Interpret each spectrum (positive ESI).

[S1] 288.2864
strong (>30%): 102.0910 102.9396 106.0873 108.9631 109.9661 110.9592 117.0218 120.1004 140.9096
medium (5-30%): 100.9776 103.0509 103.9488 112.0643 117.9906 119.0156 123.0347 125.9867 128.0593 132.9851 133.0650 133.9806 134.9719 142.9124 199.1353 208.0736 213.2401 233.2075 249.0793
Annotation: Unassigned. Eluted at 2064 s.

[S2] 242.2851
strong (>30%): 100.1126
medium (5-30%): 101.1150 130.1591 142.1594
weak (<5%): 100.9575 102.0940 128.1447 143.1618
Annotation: Ranked ion formulas (unconfirmed): C16H36N+, score 0.75. Under C16H36N+: main product ions: 142.1594 C9H20N+, 130.1591 C8H20N+, 100.1126 C6H14N+. Eluted at 2119 s.

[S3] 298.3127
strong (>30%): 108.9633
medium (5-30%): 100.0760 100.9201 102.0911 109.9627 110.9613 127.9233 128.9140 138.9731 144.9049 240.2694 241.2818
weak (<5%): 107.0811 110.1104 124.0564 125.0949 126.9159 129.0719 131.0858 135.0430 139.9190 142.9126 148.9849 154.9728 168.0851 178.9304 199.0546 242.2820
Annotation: Ion formula probably C19H40NO+. This ion alone may not settle the call. Some main peaks are unassigned, so the spectrum may be mixed. Eluted at 2061 s.

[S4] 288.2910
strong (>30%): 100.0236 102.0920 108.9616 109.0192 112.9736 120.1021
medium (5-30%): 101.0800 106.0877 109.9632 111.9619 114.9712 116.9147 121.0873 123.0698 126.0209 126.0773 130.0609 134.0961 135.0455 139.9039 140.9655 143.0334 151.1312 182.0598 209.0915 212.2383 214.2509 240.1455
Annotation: Composition C17H38NO2+; not identified further. Some main peaks are unassigned, so the spectrum may be mixed. Eluted at 2020 s.

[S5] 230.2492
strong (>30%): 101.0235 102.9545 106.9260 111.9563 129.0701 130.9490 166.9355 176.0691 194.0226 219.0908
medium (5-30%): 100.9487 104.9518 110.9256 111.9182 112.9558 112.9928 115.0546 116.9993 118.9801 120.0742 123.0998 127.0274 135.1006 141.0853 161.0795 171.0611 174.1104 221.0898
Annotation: No confident match or formula. Eluted at 2040 s.

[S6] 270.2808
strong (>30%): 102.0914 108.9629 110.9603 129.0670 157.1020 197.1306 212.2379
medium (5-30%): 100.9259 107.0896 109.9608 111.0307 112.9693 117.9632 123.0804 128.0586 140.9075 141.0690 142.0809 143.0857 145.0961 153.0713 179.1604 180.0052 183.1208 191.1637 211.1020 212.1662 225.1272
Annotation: Not annotated. Eluted at 2131 s.

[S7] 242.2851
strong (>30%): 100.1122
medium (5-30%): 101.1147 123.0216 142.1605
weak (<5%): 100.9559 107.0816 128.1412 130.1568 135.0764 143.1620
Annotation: Ranked ion formulas (unconfirmed): C16H36N+, score 0.09. Eluted at 2041 s.

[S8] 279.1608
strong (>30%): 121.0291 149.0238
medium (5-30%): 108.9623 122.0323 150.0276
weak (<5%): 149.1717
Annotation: [M+H]+ of C16H22O4; a weak lead is Dibutyl phthalate, CCCCOC(=O)c1ccccc1C(=O)OCCCC or something close to it. Class: Benzene and substituted derivatives. Eluted at 2123 s.
Peak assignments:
  121.0291 C7H5O2+ (C9H18O2 lost)
  149.0238 C8H5O3+ (C8H18O lost)
Candidates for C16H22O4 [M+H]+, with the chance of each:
  Dibutyl phthalate, CCCCOC(=O)c1ccccc1C(=O)OCCCC, p=0.51
  Diisobutyl phthalate, CC(C)COC(=O)c1ccccc1C(=O)OCC(C)C, p=0.15
  MEHP, CCCCC(CC)COC(=O)c1ccccc1C(=O)O, p=0.03
  not listed, p=0.31

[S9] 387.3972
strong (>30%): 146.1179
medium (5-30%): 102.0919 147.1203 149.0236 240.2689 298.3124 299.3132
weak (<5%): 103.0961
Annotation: Ranked ion formulas (unconfirmed): C23H51N2O2+, score 0.20. Eluted at 2059 s.

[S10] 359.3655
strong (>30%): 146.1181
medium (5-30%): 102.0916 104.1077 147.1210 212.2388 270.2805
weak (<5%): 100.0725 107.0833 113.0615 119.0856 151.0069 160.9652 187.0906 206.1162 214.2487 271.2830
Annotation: Ranked ion formulas (unconfirmed): C21H47N2O2+, score 0.29. Eluted at 2053 s.

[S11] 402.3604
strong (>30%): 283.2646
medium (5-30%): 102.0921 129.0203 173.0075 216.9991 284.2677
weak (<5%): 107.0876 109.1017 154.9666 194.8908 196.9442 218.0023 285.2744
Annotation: Ranked ion formulas (unconfirmed): C23H48NO4+, score 0.24. Eluted at 2121 s.

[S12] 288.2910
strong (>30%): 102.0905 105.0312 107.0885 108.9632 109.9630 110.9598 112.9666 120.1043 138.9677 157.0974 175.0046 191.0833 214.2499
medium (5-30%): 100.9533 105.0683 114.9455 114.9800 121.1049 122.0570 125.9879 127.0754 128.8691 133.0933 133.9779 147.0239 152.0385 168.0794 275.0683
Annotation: Ion formula probably C17H38NO2+. Some main peaks are unassigned, so the spectrum may be mixed. Eluted at 2077 s.

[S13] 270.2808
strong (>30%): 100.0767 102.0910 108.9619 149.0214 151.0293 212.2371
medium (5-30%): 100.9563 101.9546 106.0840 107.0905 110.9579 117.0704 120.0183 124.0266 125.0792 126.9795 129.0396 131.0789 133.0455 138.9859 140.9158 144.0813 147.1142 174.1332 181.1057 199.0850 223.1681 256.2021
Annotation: Ion formula probably C17H36NO+. Some main peaks are unassigned, so the spectrum may be mixed. Eluted at 2028 s.

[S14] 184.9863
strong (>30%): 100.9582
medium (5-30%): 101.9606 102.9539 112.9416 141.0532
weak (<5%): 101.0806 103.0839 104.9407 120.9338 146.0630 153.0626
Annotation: Reads as inorganic or metal-containing ion. This scan alone may not settle the call. Eluted at 2103 s.

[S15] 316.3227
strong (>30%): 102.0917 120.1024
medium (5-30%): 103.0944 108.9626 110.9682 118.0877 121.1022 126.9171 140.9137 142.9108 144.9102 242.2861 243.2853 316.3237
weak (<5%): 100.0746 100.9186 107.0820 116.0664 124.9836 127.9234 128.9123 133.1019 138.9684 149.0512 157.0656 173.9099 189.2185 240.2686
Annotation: [M]+ of C19H42NO2; a weak lead is 2,3-dihydroxypropyl-dimethyl-tetradecylazanium, CCCCCCCCCCCCCC[N+](C)(C)CC(O)CO or something close to it. Eluted at 2058 s.
Peak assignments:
  102.0917 C5H12NO+
  118.0877 C5H12NO2+ (C14H30 lost)
  120.1024 C5H14NO2+ (C14H28 lost)
  121.1022 C9H13+ (C10H29NO2 lost)
  242.2861 C16H36N+ (C3H6O2 lost)
  316.3237 C19H42NO2+ precursor
Candidates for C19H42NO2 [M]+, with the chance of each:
  2,3-dihydroxypropyl-dimethyl-tetradecylazanium, CCCCCCCCCCCCCC[N+](C)(C)CC(O)CO, p=0.39
  not listed, p=0.61

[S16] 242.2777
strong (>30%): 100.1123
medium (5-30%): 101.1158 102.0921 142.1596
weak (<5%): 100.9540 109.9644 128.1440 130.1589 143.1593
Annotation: Unknown. Eluted at 2127 s.

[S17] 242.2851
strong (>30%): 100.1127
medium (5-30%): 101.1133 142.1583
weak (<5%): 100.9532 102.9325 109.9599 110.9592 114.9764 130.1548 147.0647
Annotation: Ranked ion formulas (unconfirmed): C16H36N+, score 0.08. Eluted at 2075 s.

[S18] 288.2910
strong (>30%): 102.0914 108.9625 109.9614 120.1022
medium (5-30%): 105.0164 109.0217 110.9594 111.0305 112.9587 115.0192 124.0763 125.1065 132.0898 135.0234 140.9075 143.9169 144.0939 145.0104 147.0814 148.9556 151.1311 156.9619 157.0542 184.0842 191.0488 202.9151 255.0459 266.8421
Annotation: C17H38NO2+; most likely C17H37NO2 as [M+H]+. No structure assigned. Eluted at 2044 s.

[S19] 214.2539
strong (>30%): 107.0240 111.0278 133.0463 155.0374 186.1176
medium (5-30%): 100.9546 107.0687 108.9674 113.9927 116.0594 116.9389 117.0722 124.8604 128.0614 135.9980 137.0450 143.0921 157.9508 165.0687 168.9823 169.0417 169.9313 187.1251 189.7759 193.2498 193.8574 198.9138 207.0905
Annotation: Ion formula probably C14H32N+. Some main peaks are unassigned, so the spectrum may be mixed. Eluted at 2047 s.

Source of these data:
Acquired on: 6530 QTOF/MS
Sample: run type: blank
Dataset: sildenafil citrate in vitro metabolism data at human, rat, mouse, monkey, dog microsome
